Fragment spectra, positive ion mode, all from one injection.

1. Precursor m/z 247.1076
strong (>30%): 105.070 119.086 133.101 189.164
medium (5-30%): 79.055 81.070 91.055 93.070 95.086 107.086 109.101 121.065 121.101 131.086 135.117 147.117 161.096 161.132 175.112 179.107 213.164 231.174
C13H15N2O3+; most likely C13H14N2O3 as [M+H]+. No structure assigned. This scan alone may not settle the call. Retention time: 579 s.
Peak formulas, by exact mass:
  79.055 C6H7+
  81.070 C6H9+
  91.055 C7H7+
  93.070 C7H9+
  95.086 C7H11+
  105.070 C8H9+
  107.086 C8H11+
  119.086 C9H11+
  121.065 C8H9O+
  121.101 C9H13+
  131.086 C10H11+
  133.101 C10H13+
  135.117 C10H15+
  147.117 C11H15+
  161.096 C11H13O+
  175.112 C12H15O+
  179.107 C11H15O2+

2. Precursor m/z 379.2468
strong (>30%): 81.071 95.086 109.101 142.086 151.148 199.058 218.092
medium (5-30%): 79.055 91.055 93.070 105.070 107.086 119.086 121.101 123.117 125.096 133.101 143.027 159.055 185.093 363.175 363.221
Low-mass fragments fit 159.055 C9H7N2O+, 151.148 C11H19+, 142.086 C7H12NO2+, 133.101 C10H13+, 125.096 C8H13O+, 123.117 C9H15+, 121.101 C9H13+, 119.086 C9H11+, 109.101 C8H13+, 107.086 C8H11+, 105.070 C8H9+, 95.086 C7H11+, 93.070 C7H9+, 91.055 C7H7+. Often a marker: 91.055 (benzyl or tropylium); isomers are possible. No confident formula. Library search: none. Retention time: 582 s.

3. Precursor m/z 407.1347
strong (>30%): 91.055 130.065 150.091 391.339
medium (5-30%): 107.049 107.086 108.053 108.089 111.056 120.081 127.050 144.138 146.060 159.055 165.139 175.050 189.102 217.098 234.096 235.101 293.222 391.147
C21H19N4O5+; most likely C21H18N4O5 as [M+H]+. No structure assigned. This scan alone may not settle the call. Retention time: 560 s.
Peak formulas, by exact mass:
  91.055 C7H7+
  107.049 C7H7O+
  107.086 C8H11+
  111.056 C5H7N2O+
  120.081 C8H10N+
  127.050 C5H7N2O2+
  130.065 C9H8N+
  146.060 C9H8NO+
  150.091 C9H12NO+
  159.055 C9H7N2O+
  175.050 C9H7N2O2+
  189.102 C11H13N2O+
  217.098 C12H13N2O2+

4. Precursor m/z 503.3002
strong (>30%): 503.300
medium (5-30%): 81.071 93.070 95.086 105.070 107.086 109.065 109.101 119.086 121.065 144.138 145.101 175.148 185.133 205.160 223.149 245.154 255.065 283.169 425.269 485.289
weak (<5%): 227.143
Best ion formula, uncertain: C29H43O7+. Retention time: 594 s.
Peak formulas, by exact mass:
  81.071 C6H9+
  93.070 C7H9+
  95.086 C7H11+
  105.070 C8H9+
  107.086 C8H11+
  109.065 C7H9O+
  109.101 C8H13+
  119.086 C9H11+
  121.065 C8H9O+
  145.101 C11H13+
  175.148 C13H19+
  185.133 C14H17+
  205.160 C14H21O+
  223.149 C17H19+
  227.143 C16H19O+
  245.154 C16H21O2+
  255.065 C15H11O4+
  283.169 C19H23O2+
  425.269 C27H37O4+
  485.289 C29H41O6+
  503.300 precursor

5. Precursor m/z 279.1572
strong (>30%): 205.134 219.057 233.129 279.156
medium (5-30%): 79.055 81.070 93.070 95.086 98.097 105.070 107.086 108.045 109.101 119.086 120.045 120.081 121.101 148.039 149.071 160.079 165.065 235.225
Low-mass fragments fit 121.101 C9H13+, 120.081 C8H10N+, 109.101 C8H13+, 107.086 C8H11+, 98.097 C6H12N+, 95.086 C7H11+, 93.070 C7H9+, 81.070 C6H9+, 79.055 C6H7+. Often a marker: 120.081 (phenylalanine immonium); isomers are possible. No confident formula. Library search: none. Retention time: 554 s.

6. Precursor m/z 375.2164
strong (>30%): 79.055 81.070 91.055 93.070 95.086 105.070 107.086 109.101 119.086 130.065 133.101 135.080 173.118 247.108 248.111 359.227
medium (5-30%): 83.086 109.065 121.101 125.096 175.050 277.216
C22H31O5+; most likely C22H30O5 as [M+H]+. No structure assigned. Retention time: 585 s.
Peak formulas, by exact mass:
  79.055 C6H7+
  81.070 C6H9+
  83.086 C6H11+
  91.055 C7H7+
  93.070 C7H9+
  95.086 C7H11+
  105.070 C8H9+
  107.086 C8H11+
  109.065 C7H9O+
  109.101 C8H13+
  119.086 C9H11+
  121.101 C9H13+
  125.096 C8H13O+
  133.101 C10H13+
  135.080 C9H11O+
  173.118 C9H17O3+
  277.216 C18H29O2+

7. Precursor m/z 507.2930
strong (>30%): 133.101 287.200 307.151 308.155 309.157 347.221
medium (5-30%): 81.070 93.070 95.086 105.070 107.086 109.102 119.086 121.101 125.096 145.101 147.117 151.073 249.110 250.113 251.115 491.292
C26H44NaO8+; most likely C26H44O8 as [M+Na]+. No structure assigned. This scan alone may not settle the call. Retention time: 607 s.
Peak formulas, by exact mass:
  81.070 C6H9+
  93.070 C7H9+
  95.086 C7H11+
  105.070 C8H9+
  107.086 C8H11+
  109.102 C8H13+
  119.086 C9H11+
  121.101 C9H13+
  125.096 C8H13O+
  133.101 C10H13+
  145.101 C11H13+
  147.117 C11H15+
  151.073 C7H12NaO2+
  249.110 C12H18NaO4+
  287.200 C19H27O2+
  307.151 C15H24NaO5+

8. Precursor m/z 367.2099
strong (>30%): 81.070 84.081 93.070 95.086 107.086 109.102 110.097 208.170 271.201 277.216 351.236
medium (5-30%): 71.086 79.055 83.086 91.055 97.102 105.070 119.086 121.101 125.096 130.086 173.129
Low-mass fragments fit 173.129 C8H17N2O2+, 130.086 C6H12NO2+, 125.096 C8H13O+, 121.101 C9H13+, 119.086 C9H11+, 110.097 C7H12N+, 109.102 C8H13+, 107.086 C8H11+, 105.070 C8H9+, 97.102 C7H13+, 95.086 C7H11+, 93.070 C7H9+, 91.055 C7H7+, 84.081 C5H10N+, 83.086 C6H11+, 81.070 C6H9+, 79.055 C6H7+. Often a marker: 91.055 (benzyl or tropylium), 84.081 (lysine or pipecolate immonium); isomers are possible. No confident formula. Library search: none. Retention time: 577 s.

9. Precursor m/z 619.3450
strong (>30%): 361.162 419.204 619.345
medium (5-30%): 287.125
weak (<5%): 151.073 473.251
C32H52NaO10+; most likely C32H52O10 as [M+Na]+. No structure assigned. Retention time: 604 s.
Peak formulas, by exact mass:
  151.073 C7H12NaO2+
  287.125 C15H20NaO4+
  361.162 C18H26NaO6+
  419.204 C21H32NaO7+
  619.345 precursor

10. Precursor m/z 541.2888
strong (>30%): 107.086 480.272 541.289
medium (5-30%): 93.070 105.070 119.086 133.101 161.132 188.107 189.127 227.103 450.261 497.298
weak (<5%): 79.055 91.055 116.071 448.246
[M+Na]+ of C28H42N2O7; a weak lead is COC1CCC=C(C)C(=O)Nc2ccc(O)c(c2)CC(C)CC(OC)C(O)C(C)C=C(C)C1OC(N)=O or something close to it. Retention time: 562 s.
Peak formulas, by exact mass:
  93.070 C7H9+
  105.070 C8H9+
  107.086 C8H11+
  116.071 C5H10NO2+
  119.086 C9H11+
  133.101 C10H13+
  161.132 C12H17+
  188.107 C12H14NO+
  189.127 C13H17O+
  227.103 C10H15N2O4+
  448.246 C26H35NNaO4+
  450.261 C26H37NNaO4+
  480.272 C27H39NNaO5+
  497.298 C27H42N2NaO5+
  541.289 precursor

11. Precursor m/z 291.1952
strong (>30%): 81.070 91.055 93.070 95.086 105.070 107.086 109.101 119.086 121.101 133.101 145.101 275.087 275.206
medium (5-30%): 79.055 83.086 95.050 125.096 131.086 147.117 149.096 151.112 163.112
Composition C18H27O3+; not identified further. Retention time: 550 s.
Peak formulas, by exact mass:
  79.055 C6H7+
  81.070 C6H9+
  83.086 C6H11+
  91.055 C7H7+
  93.070 C7H9+
  95.050 C6H7O+
  95.086 C7H11+
  105.070 C8H9+
  107.086 C8H11+
  109.101 C8H13+
  119.086 C9H11+
  121.101 C9H13+
  125.096 C8H13O+
  131.086 C10H11+
  133.101 C10H13+
  145.101 C11H13+
  147.117 C11H15+
  149.096 C10H13O+
  151.112 C10H15O+
  163.112 C11H15O+

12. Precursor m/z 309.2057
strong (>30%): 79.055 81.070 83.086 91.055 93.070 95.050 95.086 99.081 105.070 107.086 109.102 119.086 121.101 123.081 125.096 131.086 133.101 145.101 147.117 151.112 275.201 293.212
Low-mass fragments fit 151.112 C10H15O+, 147.117 C11H15+, 145.101 C11H13+, 133.101 C10H13+, 131.086 C10H11+, 125.096 C8H13O+, 123.081 C8H11O+, 121.101 C9H13+, 119.086 C9H11+, 109.102 C8H13+, 107.086 C8H11+, 105.070 C8H9+, 99.081 C6H11O+, 95.086 C7H11+, 95.050 C6H7O+, 93.070 C7H9+, 91.055 C7H7+, 83.086 C6H11+, 81.070 C6H9+. Often a marker: 91.055 (benzyl or tropylium); isomers are possible. No confident formula. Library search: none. Retention time: 559 s.

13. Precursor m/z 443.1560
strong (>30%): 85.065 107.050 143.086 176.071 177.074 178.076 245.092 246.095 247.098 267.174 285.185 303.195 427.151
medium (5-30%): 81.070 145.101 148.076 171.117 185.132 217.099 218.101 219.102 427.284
Best ion formula, uncertain: C21H23N4O7+. This ion alone may not settle the call. Retention time: 558 s.
Peak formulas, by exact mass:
  81.070 C6H9+
  85.065 C5H9O+
  107.050 C7H7O+
  143.086 C11H11+
  145.101 C11H13+
  148.076 C9H10NO+
  171.117 C13H15+
  176.071 C10H10NO2+
  185.132 C14H17+
  219.102 C13H15O3+
  245.092 C13H13N2O3+
  246.095 C8H14N4O5+•
  267.174 C19H23O+

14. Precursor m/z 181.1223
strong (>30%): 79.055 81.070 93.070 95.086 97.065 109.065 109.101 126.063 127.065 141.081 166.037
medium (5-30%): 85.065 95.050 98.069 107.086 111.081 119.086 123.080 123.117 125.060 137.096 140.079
C11H17O2+; most likely C11H16O2 as [M+H]+. No structure assigned. Retention time: 596 s.
Peak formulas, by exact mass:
  79.055 C6H7+
  81.070 C6H9+
  85.065 C5H9O+
  93.070 C7H9+
  95.050 C6H7O+
  95.086 C7H11+
  97.065 C6H9O+
  107.086 C8H11+
  109.065 C7H9O+
  109.101 C8H13+
  111.081 C7H11O+
  119.086 C9H11+
  123.080 C8H11O+
  123.117 C9H15+
  125.060 C7H9O2+
  137.096 C9H13O+
Ranked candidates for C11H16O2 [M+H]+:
  Dihydroactinidiolide, CC1(C)CCCC2(C)OC(=O)C=C12: 0.26
  4-(6-methyl-3-oxocyclohexen-1-yl)butanal, CC1CCC(=O)C=C1CCCC=O: 0.09
  Myrtenyl formate, CC1(C)C2CC=C(COC=O)C1C2: 0.06
  something else: 0.59

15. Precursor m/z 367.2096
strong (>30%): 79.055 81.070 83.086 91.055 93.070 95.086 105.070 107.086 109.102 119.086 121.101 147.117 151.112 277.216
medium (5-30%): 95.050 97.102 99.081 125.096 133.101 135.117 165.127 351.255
Low-mass fragments fit 165.127 C11H17O+, 151.112 C10H15O+, 147.117 C11H15+, 135.117 C10H15+, 133.101 C10H13+, 125.096 C8H13O+, 121.101 C9H13+, 119.086 C9H11+, 109.102 C8H13+, 107.086 C8H11+, 105.070 C8H9+, 99.081 C6H11O+, 97.102 C7H13+, 95.086 C7H11+, 95.050 C6H7O+, 93.070 C7H9+, 91.055 C7H7+, 83.086 C6H11+, 81.070 C6H9+, 79.055 C6H7+. Often a marker: 91.055 (benzyl or tropylium); isomers are possible. No confident formula. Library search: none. Retention time: 575 s.

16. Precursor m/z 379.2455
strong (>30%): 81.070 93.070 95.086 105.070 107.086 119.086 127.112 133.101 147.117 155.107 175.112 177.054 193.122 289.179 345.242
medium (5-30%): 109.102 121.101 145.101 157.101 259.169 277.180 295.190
Low-mass fragments fit 157.101 C12H13+, 155.107 C9H15O2+, 147.117 C11H15+, 145.101 C11H13+, 133.101 C10H13+, 127.112 C8H15O+, 121.101 C9H13+, 119.086 C9H11+, 109.102 C8H13+, 107.086 C8H11+, 105.070 C8H9+, 95.086 C7H11+, 93.070 C7H9+. No confident formula. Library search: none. Retention time: 557 s.

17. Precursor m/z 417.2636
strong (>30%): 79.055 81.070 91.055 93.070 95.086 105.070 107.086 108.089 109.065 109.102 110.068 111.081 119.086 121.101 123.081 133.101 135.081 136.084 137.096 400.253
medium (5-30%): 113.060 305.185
Low-mass fragments fit 137.096 C9H13O+, 135.081 C9H11O+, 133.101 C10H13+, 123.081 C8H11O+, 121.101 C9H13+, 119.086 C9H11+, 113.060 C6H9O2+, 111.081 C7H11O+, 109.102 C8H13+, 109.065 C7H9O+, 107.086 C8H11+, 105.070 C8H9+, 95.086 C7H11+, 93.070 C7H9+, 91.055 C7H7+, 81.070 C6H9+, 79.055 C6H7+. Often a marker: 91.055 (benzyl or tropylium); isomers are possible. No confident formula. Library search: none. Retention time: 607 s.

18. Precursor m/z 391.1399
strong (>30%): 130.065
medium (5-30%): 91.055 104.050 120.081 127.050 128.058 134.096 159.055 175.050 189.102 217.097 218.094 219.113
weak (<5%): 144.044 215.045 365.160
C21H19N4O4+; most likely C21H18N4O4 as [M+H]+. No structure assigned. Retention time: 592 s.
Peak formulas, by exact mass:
  91.055 C7H7+
  104.050 C7H6N+
  120.081 C8H10N+
  127.050 C5H7N2O2+
  130.065 C9H8N+
  134.096 C9H12N+
  159.055 C9H7N2O+
  175.050 C9H7N2O2+
  189.102 C11H13N2O+
  217.097 C12H13N2O2+
  218.094 C13H14O3+•
Ranked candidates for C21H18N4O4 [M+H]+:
  CN1C(=O)C(=Cc2ccccc2)NC(=O)C1Cc1c[nH]c2cccc([N+](=O)[O-])c12 (in silico): 0.09
  CN1C(=O)C(Cc2c[nH]c3cccc([N+](=O)[O-])c23)NC(=O)C1=Cc1ccccc1 (in silico): 0.04
  something else: 0.87

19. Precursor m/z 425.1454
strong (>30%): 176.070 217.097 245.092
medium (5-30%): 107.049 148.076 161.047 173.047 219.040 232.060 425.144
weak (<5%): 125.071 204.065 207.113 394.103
C21H21N4O6+; most likely C21H20N4O6 as [M+H]+. No structure assigned. Retention time: 553 s.
Peak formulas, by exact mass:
  107.049 C7H7O+
  148.076 C9H10NO+
  176.070 C10H10NO2+
  217.097 C12H13N2O2+
  219.040 C10H7N2O4+
  232.060 C12H10NO4+
  245.092 C13H13N2O3+
  394.103 C20H16N3O6+
  425.144 precursor

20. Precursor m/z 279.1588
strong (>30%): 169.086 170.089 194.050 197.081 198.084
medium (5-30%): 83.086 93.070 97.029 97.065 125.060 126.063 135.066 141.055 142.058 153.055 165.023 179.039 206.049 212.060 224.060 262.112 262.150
C16H23O4+; most likely C16H22O4 as [M+H]+. No structure assigned. Much of the strong signal is not assigned to this ion. Retention time: 567 s.

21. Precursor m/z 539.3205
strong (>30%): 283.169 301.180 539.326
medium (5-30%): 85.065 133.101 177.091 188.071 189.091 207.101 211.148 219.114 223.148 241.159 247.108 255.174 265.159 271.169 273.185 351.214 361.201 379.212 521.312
Low-mass fragments fit 133.101 C10H13+, 85.065 C5H9O+. Tentative formulas, best first: C28H44N4NaO5+, score 0.08. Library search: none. Retention time: 609 s.

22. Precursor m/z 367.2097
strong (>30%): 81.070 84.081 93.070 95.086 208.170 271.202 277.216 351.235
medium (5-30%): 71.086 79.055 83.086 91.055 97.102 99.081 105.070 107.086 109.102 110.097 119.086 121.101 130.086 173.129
Low-mass fragments fit 173.129 C8H17N2O2+, 130.086 C6H12NO2+, 121.101 C9H13+, 119.086 C9H11+, 110.097 C7H12N+, 109.102 C8H13+, 107.086 C8H11+, 105.070 C8H9+, 99.081 C6H11O+, 97.102 C7H13+, 95.086 C7H11+, 93.070 C7H9+, 91.055 C7H7+, 84.081 C5H10N+, 83.086 C6H11+, 81.070 C6H9+, 79.055 C6H7+. Often a marker: 91.055 (benzyl or tropylium), 84.081 (lysine or pipecolate immonium); isomers are possible. No confident formula. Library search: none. Retention time: 577 s.

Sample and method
Species: Streptomyces scabies
Instrument: Q Exactive
Medium: OBA
Extract: methanol
Genotype: knockout
Data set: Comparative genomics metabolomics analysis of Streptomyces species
